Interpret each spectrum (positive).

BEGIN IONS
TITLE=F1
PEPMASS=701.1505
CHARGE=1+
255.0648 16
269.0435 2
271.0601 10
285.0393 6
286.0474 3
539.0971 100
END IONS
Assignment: Ion formula probably C36H29O15+. (p = 0.86). Eluted at 5.2 min.
Chance of each structure: O=c1cc(-c2ccc(O)cc2)oc2c(-c3c(O)cc(O)c4c(=O)cc(-c5ccc(OC6OC(CO)C(O)C(O)C6O)cc5)oc34)c(O)cc(O)c12 as [M+H]+, p=0.08; O=c1c(-c2c(OC3OC(CO)C(O)C(O)C3O)cc(O)c3c(=O)cc(-c4ccc(O)cc4)oc23)c(-c2ccc(O)cc2)oc2cc(O)cc(O)c12 as [M+H]+ (in silico), p=0.04; fukugiside, O=C1c2c(O)cc(O)cc2OC(c2ccc(O)cc2)C1c1c(OC2OC(CO)C(O)C(O)C2O)cc(O)c2c(=O)cc(-c3ccc(O)c(O)c3)oc12 as [M+H-H2O]+, p=0.03; something else, p=0.85
Peak formulas, by exact mass: 539.0971: C30H19O10+ (C6H10O5 lost); 285.0393: C15H9O6+; 271.0601: C15H11O5+; 255.0648: C15H11O4+

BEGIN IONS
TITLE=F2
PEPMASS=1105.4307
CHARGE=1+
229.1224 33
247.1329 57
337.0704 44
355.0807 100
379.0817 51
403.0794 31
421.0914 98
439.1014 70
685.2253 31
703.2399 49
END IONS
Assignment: No confident formula. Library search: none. Eluted at 5.7 min.

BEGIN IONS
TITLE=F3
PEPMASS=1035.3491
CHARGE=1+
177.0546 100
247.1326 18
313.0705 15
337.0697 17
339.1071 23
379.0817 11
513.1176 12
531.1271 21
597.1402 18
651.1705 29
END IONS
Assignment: Ion C50H60NaO22+, likely [2M+Na]+ of C25H30O11; structure open. This ion alone may not settle the call. (p = 0.82). Eluted at 5.0 min.
Peak formulas, by exact mass: 379.0817: C21H15O7+; 313.0705: C17H13O6+; 247.1326: C15H19O3+; 177.0546: C10H9O3+

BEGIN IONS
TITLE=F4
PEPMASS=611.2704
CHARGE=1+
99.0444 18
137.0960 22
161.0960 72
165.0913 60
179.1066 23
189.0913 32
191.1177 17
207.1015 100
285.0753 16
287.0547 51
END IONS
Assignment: Low-mass fragments fit 99.0444 C5H7O2+. No confident formula. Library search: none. Eluted at 5.3 min.

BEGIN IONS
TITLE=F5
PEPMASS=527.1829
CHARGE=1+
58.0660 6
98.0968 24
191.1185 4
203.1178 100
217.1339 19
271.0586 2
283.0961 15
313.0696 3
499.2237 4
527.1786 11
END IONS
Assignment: Low-mass fragments fit 98.0968 C6H12N+, 58.0660 C3H8N+. No confident formula. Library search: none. Eluted at 5.6 min.

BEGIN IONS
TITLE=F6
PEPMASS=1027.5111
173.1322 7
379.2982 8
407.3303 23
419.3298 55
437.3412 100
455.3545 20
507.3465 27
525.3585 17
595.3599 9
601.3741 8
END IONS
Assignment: Ion formula probably C49H80NaO21+. This ion alone may not settle the call. (p = 0.83). Eluted at 6.0 min.
Peak formulas, by exact mass: 595.3599: C34H52NaO7+; 455.3545: C30H47O3+; 173.1322: C13H17+

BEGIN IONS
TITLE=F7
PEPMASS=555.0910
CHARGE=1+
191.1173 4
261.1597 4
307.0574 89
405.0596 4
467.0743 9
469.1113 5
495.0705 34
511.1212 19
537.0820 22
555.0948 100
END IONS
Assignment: Ion formula probably C30H19O11+. Eluted at 5.4 min.

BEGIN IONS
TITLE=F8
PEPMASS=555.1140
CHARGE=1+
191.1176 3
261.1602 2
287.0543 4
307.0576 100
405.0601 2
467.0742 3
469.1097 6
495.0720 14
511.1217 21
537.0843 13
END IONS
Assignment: [M+Na]+ of C25H24O13; a weak lead is Biochanin A 7-(6-malonylglucoside), COc1ccc(-c2coc3cc(OC4OC(COC(=O)CC(=O)O)C(O)C(O)C4O)cc(O)c3c2=O)cc1 or something close to it. (p = 0.68). Eluted at 5.4 min.
Chance of each structure for C25H24O13 [M+Na]+: Biochanin A 7-(6-malonylglucoside), COc1ccc(-c2coc3cc(OC4OC(COC(=O)CC(=O)O)C(O)C(O)C4O)cc(O)c3c2=O)cc1, p=0.07; COc1ccc(-c2cc(=O)c3c(O)cc(OC4OC(COC(=O)CC(=O)O)C(O)C(O)C4O)cc3o2)cc1, p=0.07; something else, p=0.86
Peak formulas, by exact mass: 511.1217: C24H24NaO11+ (CO2 lost); 469.1097: C22H22NaO10+ (C3H2O3 lost); 307.0576: C16H12NaO5+

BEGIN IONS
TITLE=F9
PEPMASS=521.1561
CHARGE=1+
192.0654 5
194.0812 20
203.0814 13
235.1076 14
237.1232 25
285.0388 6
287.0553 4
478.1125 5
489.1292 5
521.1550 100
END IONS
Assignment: Mass differences fit CH4O to 489.1292. Ranked ion formulas (unconfirmed): C27H25N2O9+ (94% of fragment height). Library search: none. Eluted at 5.4 min.

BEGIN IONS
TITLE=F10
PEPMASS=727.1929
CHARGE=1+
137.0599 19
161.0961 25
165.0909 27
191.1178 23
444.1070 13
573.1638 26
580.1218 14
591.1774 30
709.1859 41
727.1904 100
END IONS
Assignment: No confident formula. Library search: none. Eluted at 5.3 min.

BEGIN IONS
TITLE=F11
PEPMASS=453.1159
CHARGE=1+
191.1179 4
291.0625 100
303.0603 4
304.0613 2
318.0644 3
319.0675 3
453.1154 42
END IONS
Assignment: Ion formula probably C22H22NaO9+. (p = 0.73). Eluted at 5.2 min.
Peak formulas, by exact mass: 453.1154: C22H22NaO9+ (precursor); 291.0625: C16H12NaO4+ (C6H10O5 lost)

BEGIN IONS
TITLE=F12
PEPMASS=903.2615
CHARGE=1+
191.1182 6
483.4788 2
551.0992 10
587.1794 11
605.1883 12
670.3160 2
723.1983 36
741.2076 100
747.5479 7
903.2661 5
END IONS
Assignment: Ion formula probably C33H52NaO27+. This ion alone may not settle the call. (p = 0.58). Eluted at 5.6 min.
Peak formulas, by exact mass: 903.2661: C33H52NaO27+ (precursor); 741.2076: C27H42NaO22+ (C6H10O5 lost); 723.1983: C27H40NaO21+ (C6H12O6 lost); 605.1883: C20H38NaO19+

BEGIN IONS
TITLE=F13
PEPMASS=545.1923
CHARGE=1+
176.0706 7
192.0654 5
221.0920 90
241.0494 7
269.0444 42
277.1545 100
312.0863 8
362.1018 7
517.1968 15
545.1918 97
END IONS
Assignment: Ion formula probably C30H29N2O8+. (p = 0.51). Eluted at 6.0 min.
Peak formulas, by exact mass: 545.1918: C30H29N2O8+ (precursor); 517.1968: C29H29N2O7+ (CO lost); 362.1018: C21H16NO5+ (C9H13NO3 lost); 312.0863: C17H14NO5+; 277.1545: C15H21N2O3+; 269.0444: C15H9O5+; 241.0494: C14H9O4+; 221.0920: C11H13N2O3+; 192.0654: C10H10NO3+; 176.0706: C10H10NO2+

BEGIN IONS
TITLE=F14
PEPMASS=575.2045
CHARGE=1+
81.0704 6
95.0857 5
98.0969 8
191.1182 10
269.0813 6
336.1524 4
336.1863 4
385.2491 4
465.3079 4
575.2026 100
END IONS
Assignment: Low-mass fragments fit 98.0969 C6H12N+, 95.0857 C7H11+, 81.0704 C6H9+. No confident formula. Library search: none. Eluted at 5.6 min.

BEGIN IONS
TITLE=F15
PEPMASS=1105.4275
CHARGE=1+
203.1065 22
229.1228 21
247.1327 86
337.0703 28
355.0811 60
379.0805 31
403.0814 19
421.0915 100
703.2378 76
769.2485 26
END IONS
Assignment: No confident formula. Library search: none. Eluted at 5.1 min.

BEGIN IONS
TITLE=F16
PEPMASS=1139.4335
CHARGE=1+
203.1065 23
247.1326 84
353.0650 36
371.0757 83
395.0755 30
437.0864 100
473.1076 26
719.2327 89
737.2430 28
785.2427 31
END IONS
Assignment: No confident formula. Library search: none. Eluted at 4.9 min.

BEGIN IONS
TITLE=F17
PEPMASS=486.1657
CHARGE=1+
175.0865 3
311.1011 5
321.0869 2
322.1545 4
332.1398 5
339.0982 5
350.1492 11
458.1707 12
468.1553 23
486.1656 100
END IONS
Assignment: Ion formula probably C27H24N3O6+. (p = 0.62). Eluted at 4.9 min.
Peak formulas, by exact mass: 486.1656: C27H24N3O6+ (precursor); 468.1553: C27H22N3O5+ (H2O lost); 458.1707: C26H24N3O5+ (CO lost); 350.1492: C20H20N3O3+ (C7H4O3 lost); 339.0982: C18H15N2O5+ (C9H9NO lost); 332.1398: C20H18N3O2+ (C7H6O4 lost); 322.1545: C19H20N3O2+ (C8H4O4 lost); 321.0869: C18H13N2O4+ (C9H11NO2 lost); 175.0865: C10H11N2O+

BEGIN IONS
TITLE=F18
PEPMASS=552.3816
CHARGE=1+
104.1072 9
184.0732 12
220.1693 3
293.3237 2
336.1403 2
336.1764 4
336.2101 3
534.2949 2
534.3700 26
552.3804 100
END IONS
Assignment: Mass differences fit H2O to 534.3700. Low-mass fragments fit 104.1072 C5H14NO+. No confident formula. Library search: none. Eluted at 5.6 min.

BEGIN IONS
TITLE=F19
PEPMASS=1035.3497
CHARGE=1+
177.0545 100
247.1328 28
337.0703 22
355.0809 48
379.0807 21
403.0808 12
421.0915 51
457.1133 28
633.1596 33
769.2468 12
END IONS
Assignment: Ion C50H60NaO22+, likely [2M+Na]+ of C25H30O11; structure open. This ion alone may not settle the call. (p = 0.77). Eluted at 5.4 min.
Peak formulas, by exact mass: 247.1328: C15H19O3+; 177.0545: C10H9O3+

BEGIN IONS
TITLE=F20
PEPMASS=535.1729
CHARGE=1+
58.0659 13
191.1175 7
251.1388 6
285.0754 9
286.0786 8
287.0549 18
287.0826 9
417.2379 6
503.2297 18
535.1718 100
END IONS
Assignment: Low-mass fragments fit 58.0659 C3H8N+. No confident formula. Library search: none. Eluted at 5.4 min.

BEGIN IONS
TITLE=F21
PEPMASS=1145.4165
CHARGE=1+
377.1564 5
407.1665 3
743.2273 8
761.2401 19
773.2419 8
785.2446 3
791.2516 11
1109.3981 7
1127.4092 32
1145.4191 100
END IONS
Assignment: Mass differences fit H2O to 1127.4092, 2 H2O to 1109.3981. No confident formula. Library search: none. Eluted at 5.1 min.

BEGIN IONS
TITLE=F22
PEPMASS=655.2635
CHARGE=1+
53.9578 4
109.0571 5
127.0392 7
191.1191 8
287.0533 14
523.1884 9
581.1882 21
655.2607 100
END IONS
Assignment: Ion formula probably C31H43O15+. This ion alone may not settle the call. Eluted at 5.7 min.

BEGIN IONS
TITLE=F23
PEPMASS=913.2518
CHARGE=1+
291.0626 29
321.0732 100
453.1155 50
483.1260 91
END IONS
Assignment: Ion formula probably C40H47O24+. The selected precursor is its M+2 isotope peak. Eluted at 5.3 min.

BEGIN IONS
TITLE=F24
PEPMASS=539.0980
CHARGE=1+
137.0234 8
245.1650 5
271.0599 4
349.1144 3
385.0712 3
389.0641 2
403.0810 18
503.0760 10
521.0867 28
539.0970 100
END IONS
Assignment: Ion C30H19O10+, likely [M+H]+ of C30H18O10; structure open. (p = 0.85). Eluted at 5.4 min.
Chance of each structure for C30H18O10 [M+H]+: Cladofulvin, Cc1cc2c(c(O)c1-c1c(C)cc(O)c3c1C(=O)c1ccc(O)c(O)c1C3=O)C(=O)c1c(ccc(O)c1O)C2=O, p=0.10; something else, p=0.90
Peak formulas, by exact mass: 539.0970: C30H19O10+ (precursor); 521.0867: C30H17O9+ (H2O lost); 403.0810: C23H15O7+ (C7H4O3 lost); 389.0641: C22H13O7+ (C8H6O3 lost); 385.0712: C23H13O6+ (C7H6O4 lost); 271.0599: C15H11O5+; 137.0234: C7H5O3+

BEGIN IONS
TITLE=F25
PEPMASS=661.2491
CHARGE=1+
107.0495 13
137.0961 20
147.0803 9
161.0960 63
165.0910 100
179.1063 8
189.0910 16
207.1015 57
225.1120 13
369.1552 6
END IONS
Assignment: Ranked ion formulas (unconfirmed): C33H41O14+ (100% of fragment height). Top candidate: [M+H]+ of C33H40O14. If C33H41O14+: fragments: 369.1552 C18H25O8+, 225.1120 C12H17O4+, 207.1015 C12H15O3+, 189.0910 C12H13O2+, 179.1063 C11H15O2+, 165.0910 C10H13O2+, 161.0960 C11H13O+, 147.0803 C10H11O+, 137.0961 C9H13O+, 107.0495 C7H7O+. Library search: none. Eluted at 5.0 min.

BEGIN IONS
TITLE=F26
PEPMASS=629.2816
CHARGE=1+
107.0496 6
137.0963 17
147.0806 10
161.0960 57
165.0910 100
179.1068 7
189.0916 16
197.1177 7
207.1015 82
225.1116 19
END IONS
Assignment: Ranked ion formulas (unconfirmed): C30H45O14+ (95% of fragment height). Top candidate: [M+H]+ of C30H44O14. If C30H45O14+: peaks explained: 225.1116 C12H17O4+, 207.1015 C12H15O3+, 197.1177 C11H17O3+, 189.0916 C12H13O2+, 179.1068 C11H15O2+, 165.0910 C10H13O2+, 161.0960 C11H13O+, 147.0806 C10H11O+, 137.0963 C9H13O+, 107.0496 C7H7O+. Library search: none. Eluted at 5.3 min.

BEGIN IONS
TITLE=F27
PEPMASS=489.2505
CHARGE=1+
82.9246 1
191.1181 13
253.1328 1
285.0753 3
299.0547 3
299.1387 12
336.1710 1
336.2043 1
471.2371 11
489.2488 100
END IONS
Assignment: Ion formula probably C28H33N4O4+. (p = 0.52). Eluted at 5.7 min.
Chance of each structure for C28H32N4O4 [M+H]+: CCc1noc(C)c1C(=O)N1CCOc2ccc(CN3CCCC(C(=O)c4cccnc4)C3)cc2C1, p=0.11; something else, p=0.89
Peak formulas, by exact mass: 489.2488: C28H33N4O4+ (precursor); 471.2371: C28H31N4O3+ (H2O lost); 336.1710: C20H22N3O2+ (C8H11NO2 lost); 299.1387: C17H19N2O3+ (C11H14N2O lost); 285.0753: C14H11N3O4+•; 253.1328: C16H17N2O+; 191.1181: C11H15N2O+

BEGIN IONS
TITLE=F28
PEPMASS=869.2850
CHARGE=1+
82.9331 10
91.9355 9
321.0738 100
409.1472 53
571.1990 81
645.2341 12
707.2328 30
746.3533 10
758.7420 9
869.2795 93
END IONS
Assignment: Ion C41H50NaO19+, likely [M+Na]+ of C41H50O19; structure open. This ion alone may not settle the call. (p = 0.72). Eluted at 5.5 min.
Peak formulas, by exact mass: 869.2795: C41H50NaO19+ (precursor); 707.2328: C35H40NaO14+ (C6H10O5 lost); 409.1472: C18H26NaO9+; 321.0738: C17H14NaO5+

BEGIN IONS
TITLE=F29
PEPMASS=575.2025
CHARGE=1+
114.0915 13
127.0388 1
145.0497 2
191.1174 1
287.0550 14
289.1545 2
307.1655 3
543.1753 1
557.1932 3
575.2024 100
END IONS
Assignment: Mass differences fit H2O to 557.1932, CH4O to 543.1753. Low-mass fragments fit 114.0915 C6H12NO+. Ranked ion formulas (unconfirmed): C31H31N2O9+ (93% of fragment height). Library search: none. Eluted at 5.0 min.

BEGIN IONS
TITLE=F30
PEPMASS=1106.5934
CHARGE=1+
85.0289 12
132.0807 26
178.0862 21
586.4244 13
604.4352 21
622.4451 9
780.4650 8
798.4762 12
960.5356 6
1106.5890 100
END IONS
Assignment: Mass differences fit C6H10O4 to 960.5356. Low-mass fragments fit 132.0807 C9H10N+, 85.0289 C4H5O2+. No confident formula. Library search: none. Eluted at 5.5 min.

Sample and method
Species: Thermopsis montana
Instrument: Orbitrap Fusion
This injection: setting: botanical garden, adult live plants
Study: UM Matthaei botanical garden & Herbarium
Keywords: Plant peptides
Repository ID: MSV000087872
